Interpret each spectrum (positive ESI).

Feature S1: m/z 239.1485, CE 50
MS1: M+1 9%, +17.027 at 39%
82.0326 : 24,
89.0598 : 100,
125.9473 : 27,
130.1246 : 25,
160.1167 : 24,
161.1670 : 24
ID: Best ion formula, uncertain: C10H23O6+. Much of the strong signal is not assigned to this ion. tR 812 s.

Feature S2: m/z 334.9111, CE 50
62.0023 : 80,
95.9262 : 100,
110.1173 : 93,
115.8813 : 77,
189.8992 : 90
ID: Reads as inorganic or metal-containing ion. (p = 0.65). tR 814 s.

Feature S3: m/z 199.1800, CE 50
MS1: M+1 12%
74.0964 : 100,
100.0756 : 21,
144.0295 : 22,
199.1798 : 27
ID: Likely formula C11H22N2O ([M+H]+, ion C11H23N2O+). Class: Organic carbonic acids and derivatives. (p = 0.88). tR 812 s.
Fragment ions: 199.1798 = C11H23N2O+ (precursor); 100.0756 = C5H10NO+; 74.0964 = C4H12N+
Possible structures for C11H22N2O [M+H]+ (probability): 3-cyclohexyl-1,1-diethylurea, CCN(CC)C(=O)NC1CCCCC1, p=0.26; something else, p=0.74

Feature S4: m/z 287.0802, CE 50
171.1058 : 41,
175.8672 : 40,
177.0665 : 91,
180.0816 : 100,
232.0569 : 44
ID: Best ion formula, uncertain: C9H21O6P2+. This scan alone may not settle the call. (p = 0.70). tR 812 s.
Fragment ions: 177.0665 = C7H14O3P+
Possible structures for C9H20O6P2 [M+H]+ (probability): CCC1(COP(C)(=O)OC)COP(C)(=O)OC1, p=0.33; something else, p=0.67

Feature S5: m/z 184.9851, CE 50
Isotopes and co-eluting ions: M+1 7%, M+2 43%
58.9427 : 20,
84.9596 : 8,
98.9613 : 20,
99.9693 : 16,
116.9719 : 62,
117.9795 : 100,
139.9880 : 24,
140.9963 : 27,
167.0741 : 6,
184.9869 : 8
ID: Reads as inorganic or metal-containing ion. (p = 0.80). tR 814 s.

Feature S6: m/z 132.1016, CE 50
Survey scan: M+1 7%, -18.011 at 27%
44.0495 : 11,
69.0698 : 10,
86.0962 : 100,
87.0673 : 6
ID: Likely Leucine, CC(C)CC(N)C(=O)O or a close isomer (C6H13NO2, [M+H]+). Class: Carboxylic acids and derivatives. (p = 0.82). tR 811 s.
Fragment ions: 86.0962 = C5H12N+; 69.0698 = C5H9+; 44.0495 = C2H6N+
Possible structures for C6H13NO2 [M+H]+ (probability): Leucine, CC(C)CC(N)C(=O)O, p=0.82; something else, p=0.18

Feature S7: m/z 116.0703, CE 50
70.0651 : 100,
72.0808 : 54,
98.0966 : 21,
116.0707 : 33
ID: Tentatively Proline, O=C(O)C1CCCN1 (C5H9NO2, [M+H]+). (p = 0.52) The spectrum may be mixed. tR 815 s.
Fragment ions: 116.0707 = C5H10NO2+ (precursor); 72.0808 = C4H10N+; 70.0651 = C4H8N+
Possible structures for C5H9NO2 [M+H]+ (probability): Proline, O=C(O)C1CCCN1, p=0.52; Allylglycine, C=CCC(N)C(=O)O, p=0.03; something else, p=0.45

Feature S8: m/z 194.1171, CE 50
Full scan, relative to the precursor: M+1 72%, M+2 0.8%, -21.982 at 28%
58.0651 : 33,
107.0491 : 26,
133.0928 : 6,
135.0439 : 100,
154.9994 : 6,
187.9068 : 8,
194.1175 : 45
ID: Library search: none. No formula scored well. Precursor loses C3H9N to 135.0439. tR 812 s.

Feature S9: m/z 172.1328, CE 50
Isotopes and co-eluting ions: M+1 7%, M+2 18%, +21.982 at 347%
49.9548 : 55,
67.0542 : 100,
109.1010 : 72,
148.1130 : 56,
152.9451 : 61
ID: Ion formula C9H18NO2+; adduct and structure open. Much of the strong signal is not assigned to this ion. tR 812 s.

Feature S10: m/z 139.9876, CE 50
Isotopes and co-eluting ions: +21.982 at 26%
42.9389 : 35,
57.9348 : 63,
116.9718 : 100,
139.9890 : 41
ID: Reads as inorganic or metal-containing ion. This scan alone may not settle the call. (p = 0.78). tR 813 s.

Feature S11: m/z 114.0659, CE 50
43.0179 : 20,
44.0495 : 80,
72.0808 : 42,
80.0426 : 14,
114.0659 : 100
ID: Likely formula C4H7N3O ([M+H]+, ion C4H8N3O+). (p = 0.73) The spectrum may be mixed. tR 814 s.
Fragment ions: 114.0659 = C4H8N3O+ (precursor); 44.0495 = C2H6N+; 43.0179 = C2H3O+

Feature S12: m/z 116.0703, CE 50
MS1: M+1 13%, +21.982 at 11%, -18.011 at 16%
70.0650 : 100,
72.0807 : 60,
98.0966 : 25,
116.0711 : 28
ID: Tentatively Proline, O=C(O)C1CCCN1 (C5H9NO2, [M+H]+). (p = 0.52). tR 810 s.
Fragment ions: 116.0711 = C5H10NO2+ (precursor); 72.0807 = C4H10N+; 70.0650 = C4H8N+
Possible structures for C5H9NO2 [M+H]+ (probability): Proline, O=C(O)C1CCCN1, p=0.52; Allylglycine, C=CCC(N)C(=O)O, p=0.03; something else, p=0.45

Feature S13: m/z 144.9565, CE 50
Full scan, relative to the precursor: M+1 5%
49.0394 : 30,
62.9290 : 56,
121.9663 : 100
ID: Reads as inorganic or metal-containing ion. (p = 0.80). tR 813 s.

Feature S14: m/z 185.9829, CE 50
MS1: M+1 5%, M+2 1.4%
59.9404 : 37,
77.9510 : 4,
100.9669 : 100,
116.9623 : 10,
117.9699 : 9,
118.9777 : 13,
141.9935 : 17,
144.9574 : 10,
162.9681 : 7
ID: Reads as inorganic or metal-containing ion. (p = 0.80). tR 814 s.

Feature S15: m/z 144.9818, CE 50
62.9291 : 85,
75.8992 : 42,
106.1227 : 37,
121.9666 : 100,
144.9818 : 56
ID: Reads as inorganic or metal-containing ion. (p = 0.65) The spectrum may be mixed. tR 811 s.

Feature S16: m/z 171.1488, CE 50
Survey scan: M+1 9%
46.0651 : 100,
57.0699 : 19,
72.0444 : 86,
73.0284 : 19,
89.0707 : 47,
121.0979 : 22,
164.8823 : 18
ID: Likely 3-Cyclohexyl-1,1-dimethylurea, CN(C)C(=O)NC1CCCCC1 (C9H18N2O, [M+H]+). Class: Organic carbonic acids and derivatives. (p = 0.87). tR 814 s.
Fragment ions: 89.0707 = C3H9N2O+; 72.0444 = C3H6NO+; 57.0699 = C4H9+; 46.0651 = C2H8N+
Possible structures for C9H18N2O [M+H]+ (probability): 3-Cyclohexyl-1,1-dimethylurea, CN(C)C(=O)NC1CCCCC1, p=0.87; something else, p=0.13

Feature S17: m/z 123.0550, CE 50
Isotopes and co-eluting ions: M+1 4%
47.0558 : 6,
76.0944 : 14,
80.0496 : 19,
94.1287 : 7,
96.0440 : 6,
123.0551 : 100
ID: Likely formula C6H6N2O ([M+H]+, ion C6H7N2O+). tR 814 s.

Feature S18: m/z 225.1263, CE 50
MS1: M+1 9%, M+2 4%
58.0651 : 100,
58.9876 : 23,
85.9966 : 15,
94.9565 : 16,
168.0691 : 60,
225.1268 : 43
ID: Best ion formula, uncertain: C8H21N2O3S+. (p = 0.72). tR 811 s.
Fragment ions: 225.1268 = C8H21N2O3S+ (precursor); 168.0691 = C5H14NO3S+; 58.0651 = C3H8N+

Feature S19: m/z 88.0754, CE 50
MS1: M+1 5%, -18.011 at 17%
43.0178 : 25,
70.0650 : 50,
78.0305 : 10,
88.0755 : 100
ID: Likely formula C4H9NO ([M+H]+, ion C4H10NO+). (p = 0.71). tR 813 s.
Fragment ions: 88.0755 = C4H10NO+ (precursor); 70.0650 = C4H8N+; 43.0178 = C2H3O+
Possible structures for C4H9NO [M+H]+ (probability): 2-(1-Aziridinyl)ethanol, OCCN1CC1, p=0.10; 3-aminobut-3-en-2-ol, C=C(N)C(C)O, p=0.05; something else, p=0.85

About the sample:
Mass spectrometer: Thermo Orbitrap Exploris 240
Run type: blank
Data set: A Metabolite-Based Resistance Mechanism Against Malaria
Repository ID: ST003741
